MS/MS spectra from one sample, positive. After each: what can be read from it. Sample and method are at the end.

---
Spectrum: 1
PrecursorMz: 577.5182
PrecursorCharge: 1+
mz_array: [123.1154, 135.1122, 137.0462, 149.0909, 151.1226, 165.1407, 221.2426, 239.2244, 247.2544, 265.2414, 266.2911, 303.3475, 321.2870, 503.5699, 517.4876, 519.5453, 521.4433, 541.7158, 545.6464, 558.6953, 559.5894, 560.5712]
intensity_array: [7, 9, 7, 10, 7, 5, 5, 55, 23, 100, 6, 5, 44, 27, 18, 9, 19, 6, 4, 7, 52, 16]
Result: Ion formula probably C37H69O4+. A better scan would help confirm this. RT 48.6 min.

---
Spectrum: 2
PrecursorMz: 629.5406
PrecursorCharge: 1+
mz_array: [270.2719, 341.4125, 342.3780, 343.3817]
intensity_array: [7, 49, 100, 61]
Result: Ion formula probably C41H71O4+. What was isolated is the M+2 isotope of that ion. RT 50.2 min.

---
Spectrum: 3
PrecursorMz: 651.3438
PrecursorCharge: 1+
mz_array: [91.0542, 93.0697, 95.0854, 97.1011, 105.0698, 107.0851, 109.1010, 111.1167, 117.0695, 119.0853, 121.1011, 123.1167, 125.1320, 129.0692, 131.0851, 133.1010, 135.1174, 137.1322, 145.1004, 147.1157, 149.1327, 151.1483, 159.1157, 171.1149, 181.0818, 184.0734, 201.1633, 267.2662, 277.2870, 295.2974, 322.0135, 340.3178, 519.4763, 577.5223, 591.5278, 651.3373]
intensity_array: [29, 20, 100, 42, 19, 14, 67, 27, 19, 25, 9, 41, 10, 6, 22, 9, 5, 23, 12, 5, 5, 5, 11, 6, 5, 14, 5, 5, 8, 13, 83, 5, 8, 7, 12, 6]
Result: Small ions: 151.1483 C11H19+, 149.1327 C11H17+, 145.1004 C11H13+, 137.1322 C10H17+, 133.1010 C10H13+, 131.0851 C10H11+, 129.0692 C10H9+, 125.1320 C9H17+, 123.1167 C9H15+, 121.1011 C9H13+, 119.0853 C9H11+, 117.0695 C9H9+, 111.1167 C8H15+, 109.1010 C8H13+, 107.0851 C8H11+, 105.0698 C8H9+, 97.1011 C7H13+, 95.0854 C7H11+, 93.0697 C7H9+, 91.0542 C7H7+. Formula: undetermined. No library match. RT 51.7 min.

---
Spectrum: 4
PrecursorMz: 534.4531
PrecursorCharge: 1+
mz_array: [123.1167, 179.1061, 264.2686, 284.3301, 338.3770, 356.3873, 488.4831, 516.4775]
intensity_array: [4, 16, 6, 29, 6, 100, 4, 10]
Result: Ranked ion formulas (unconfirmed): C33H60NO4+ 0.55. If C33H60NO4+: fragment formulas: 356.3873 C23H50NO+, 338.3770 C23H48N+, 284.3301 C19H42N+, 264.2686 C18H34N+, 179.1061 C11H15O2+, 123.1167 C9H15+. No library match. RT 51.9 min.

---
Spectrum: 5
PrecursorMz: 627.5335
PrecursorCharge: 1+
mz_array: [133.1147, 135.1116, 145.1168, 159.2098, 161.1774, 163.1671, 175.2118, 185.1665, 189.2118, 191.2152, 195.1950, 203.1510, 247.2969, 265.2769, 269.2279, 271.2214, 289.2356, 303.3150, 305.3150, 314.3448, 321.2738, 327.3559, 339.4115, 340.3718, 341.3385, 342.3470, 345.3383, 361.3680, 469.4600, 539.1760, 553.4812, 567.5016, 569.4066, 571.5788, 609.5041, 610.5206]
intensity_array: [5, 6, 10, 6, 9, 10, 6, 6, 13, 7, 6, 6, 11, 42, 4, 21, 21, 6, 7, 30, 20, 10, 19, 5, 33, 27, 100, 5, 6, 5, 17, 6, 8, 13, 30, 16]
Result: Ion formula probably C41H71O4+. A better scan would help confirm this. RT 47.9 min.

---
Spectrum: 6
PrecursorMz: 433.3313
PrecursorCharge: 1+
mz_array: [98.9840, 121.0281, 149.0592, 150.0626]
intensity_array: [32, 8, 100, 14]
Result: Ion formula probably C27H45O4+. A better scan would help confirm this. (p = 0.70). RT 49.2 min.
Annotated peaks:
- 149.0592 = C9H9O2+
- 121.0281 = C7H5O2+

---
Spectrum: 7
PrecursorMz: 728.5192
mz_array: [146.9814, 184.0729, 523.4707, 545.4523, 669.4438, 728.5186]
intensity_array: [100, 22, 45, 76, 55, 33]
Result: Likely formula C38H76NO8P ([M+Na]+, ion C38H76NNaO8P+). Likely class: Glycerophospholipids. (p = 0.90). RT 51.7 min.
Annotated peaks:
- 728.5186 = C38H76NNaO8P+ precursor
- 669.4438 = C35H67NaO8P+ loss of C3H9N
- 146.9814 = C2H5NaO4P+

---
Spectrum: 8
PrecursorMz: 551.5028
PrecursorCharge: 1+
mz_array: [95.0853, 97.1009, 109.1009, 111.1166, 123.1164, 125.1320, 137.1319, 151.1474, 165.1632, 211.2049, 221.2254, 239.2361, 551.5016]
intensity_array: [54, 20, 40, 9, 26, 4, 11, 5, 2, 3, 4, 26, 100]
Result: Ion formula C35H67O4+; adduct and structure open. Likely class: Glycerolipids. (p = 1.00). RT 48.4 min.
Annotated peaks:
- 551.5016 = C35H67O4+ precursor
- 239.2361 = C16H31O+
- 221.2254 = C16H29+
- 211.2049 = C14H27O+
- 165.1632 = C12H21+
- 151.1474 = C11H19+
- 137.1319 = C10H17+
- 125.1320 = C9H17+
- 123.1164 = C9H15+
- 111.1166 = C8H15+
- 109.1009 = C8H13+
- 97.1009 = C7H13+
- 95.0853 = C7H11+

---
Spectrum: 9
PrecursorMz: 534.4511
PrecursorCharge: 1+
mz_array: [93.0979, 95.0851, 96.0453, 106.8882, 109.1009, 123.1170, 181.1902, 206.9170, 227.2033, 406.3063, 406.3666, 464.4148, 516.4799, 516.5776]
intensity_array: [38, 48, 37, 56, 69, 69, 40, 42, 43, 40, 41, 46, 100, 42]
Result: Ion formula probably C33H60NO4+. A better scan would help confirm this. RT 48.3 min.

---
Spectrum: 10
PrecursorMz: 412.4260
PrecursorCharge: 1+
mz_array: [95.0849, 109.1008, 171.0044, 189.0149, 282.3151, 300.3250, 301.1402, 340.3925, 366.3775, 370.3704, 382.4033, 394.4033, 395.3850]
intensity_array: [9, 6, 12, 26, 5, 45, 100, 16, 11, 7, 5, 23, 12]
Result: Small ions: 109.1008 C8H13+, 95.0849 C7H11+. Formula: undetermined. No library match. RT 51.6 min.

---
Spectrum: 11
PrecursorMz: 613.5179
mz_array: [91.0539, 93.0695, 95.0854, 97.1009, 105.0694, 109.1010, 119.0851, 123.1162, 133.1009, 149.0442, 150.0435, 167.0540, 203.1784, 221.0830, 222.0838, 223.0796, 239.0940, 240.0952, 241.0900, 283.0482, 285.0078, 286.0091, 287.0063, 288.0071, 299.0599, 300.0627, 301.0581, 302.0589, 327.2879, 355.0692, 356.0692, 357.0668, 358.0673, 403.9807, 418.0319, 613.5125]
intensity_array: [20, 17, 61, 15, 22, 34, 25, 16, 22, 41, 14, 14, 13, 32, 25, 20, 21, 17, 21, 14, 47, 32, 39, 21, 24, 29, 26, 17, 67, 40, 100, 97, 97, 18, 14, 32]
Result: Small ions: 133.1009 C10H13+, 123.1162 C9H15+, 119.0851 C9H11+, 109.1010 C8H13+, 105.0694 C8H9+, 97.1009 C7H13+, 95.0854 C7H11+, 93.0695 C7H9+, 91.0539 C7H7+. Formula: undetermined. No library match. RT 48.5 min.

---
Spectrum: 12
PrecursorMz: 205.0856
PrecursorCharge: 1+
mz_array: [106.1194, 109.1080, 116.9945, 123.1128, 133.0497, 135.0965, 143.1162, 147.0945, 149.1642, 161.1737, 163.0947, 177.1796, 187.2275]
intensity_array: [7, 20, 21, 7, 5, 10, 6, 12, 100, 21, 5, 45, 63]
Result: Ion formula C12H13O3+; adduct and structure open. A better scan would help confirm this. Some main peaks are unassigned, so the spectrum may be mixed. RT 48.5 min.

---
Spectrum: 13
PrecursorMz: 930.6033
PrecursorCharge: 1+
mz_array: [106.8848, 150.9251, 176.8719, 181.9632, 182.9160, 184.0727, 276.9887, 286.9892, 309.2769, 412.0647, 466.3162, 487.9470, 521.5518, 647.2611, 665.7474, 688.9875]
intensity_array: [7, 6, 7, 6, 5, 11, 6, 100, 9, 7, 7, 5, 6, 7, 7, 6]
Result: A weak lead: PI 40:5, C49H85O13P, [M+NH4]+. Another ion of the same compound would help confirm this. (p = 0.51). RT 50.7 min.
Annotated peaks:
- 466.3162 = C26H44NO6+
- 309.2769 = C20H37O2+
- 184.0727 = C5H15NO4P+

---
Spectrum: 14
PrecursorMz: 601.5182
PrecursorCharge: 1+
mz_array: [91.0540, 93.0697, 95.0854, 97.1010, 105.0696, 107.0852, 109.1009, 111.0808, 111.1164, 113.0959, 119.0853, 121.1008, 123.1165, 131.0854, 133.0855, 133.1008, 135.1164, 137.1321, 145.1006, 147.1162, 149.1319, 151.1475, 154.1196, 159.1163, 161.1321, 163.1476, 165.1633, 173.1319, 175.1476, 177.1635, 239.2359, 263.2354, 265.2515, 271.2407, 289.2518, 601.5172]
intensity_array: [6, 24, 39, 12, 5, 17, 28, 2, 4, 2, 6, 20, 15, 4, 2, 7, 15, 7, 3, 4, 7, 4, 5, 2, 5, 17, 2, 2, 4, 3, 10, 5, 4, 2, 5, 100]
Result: Likely formula C39H70O5 ([M+H-H2O]+, ion C39H69O4+). (p = 0.81). RT 47.4 min.
Annotated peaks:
- 601.5172 = C39H69O4+ precursor
- 289.2518 = C20H33O+
- 271.2407 = C20H31+
- 265.2515 = C18H33O+
- 263.2354 = C18H31O+
- 239.2359 = C16H31O+
- 177.1635 = C13H21+
- 175.1476 = C13H19+
- 173.1319 = C13H17+
- 165.1633 = C12H21+
- 163.1476 = C12H19+
- 161.1321 = C12H17+
- 159.1163 = C12H15+
- 151.1475 = C11H19+
- 149.1319 = C11H17+
- 147.1162 = C11H15+
- 145.1006 = C11H13+
- 137.1321 = C10H17+
- 135.1164 = C10H15+
- 133.1008 = C10H13+
- 131.0854 = C10H11+
- 123.1165 = C9H15+
- 121.1008 = C9H13+
- 119.0853 = C9H11+
- 113.0959 = C7H13O+
- 111.1164 = C8H15+
- 111.0808 = C7H11O+
- 109.1009 = C8H13+
- 107.0852 = C8H11+
- 105.0696 = C8H9+
- 97.1010 = C7H13+
- 95.0854 = C7H11+
- 93.0697 = C7H9+
- 91.0540 = C7H7+

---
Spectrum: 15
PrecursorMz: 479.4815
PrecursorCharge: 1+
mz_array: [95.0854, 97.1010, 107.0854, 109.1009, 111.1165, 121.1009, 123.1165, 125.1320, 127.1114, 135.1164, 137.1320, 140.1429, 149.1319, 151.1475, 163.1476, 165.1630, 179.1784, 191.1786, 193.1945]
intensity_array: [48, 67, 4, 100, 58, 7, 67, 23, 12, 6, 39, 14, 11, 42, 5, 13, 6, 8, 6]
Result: Ion formula probably C32H63O2+. A better scan would help confirm this. (p = 0.70). RT 47.6 min.
Annotated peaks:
- 193.1945 = C14H25+
- 191.1786 = C14H23+
- 179.1784 = C13H23+
- 165.1630 = C12H21+
- 163.1476 = C12H19+
- 151.1475 = C11H19+
- 149.1319 = C11H17+
- 137.1320 = C10H17+
- 135.1164 = C10H15+
- 127.1114 = C8H15O+
- 125.1320 = C9H17+
- 123.1165 = C9H15+
- 121.1009 = C9H13+
- 111.1165 = C8H15+
- 109.1009 = C8H13+
- 107.0854 = C8H11+
- 97.1010 = C7H13+
- 95.0854 = C7H11+

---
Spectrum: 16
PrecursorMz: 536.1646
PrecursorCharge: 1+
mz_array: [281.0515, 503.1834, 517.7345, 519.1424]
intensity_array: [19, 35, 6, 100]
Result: Likely siloxane background ion. A better scan would help confirm this. (p = 0.93). RT 52.0 min.

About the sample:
Organism: Homo sapiens
Mass spectrometer: LTQ Orbitrap Velos
Run details: time: 12 h; material: primary lung fibroblasts; treatment: mock infection (control); method: lipidomics LC-MS/MS, HSST3 column, positive mode
Title: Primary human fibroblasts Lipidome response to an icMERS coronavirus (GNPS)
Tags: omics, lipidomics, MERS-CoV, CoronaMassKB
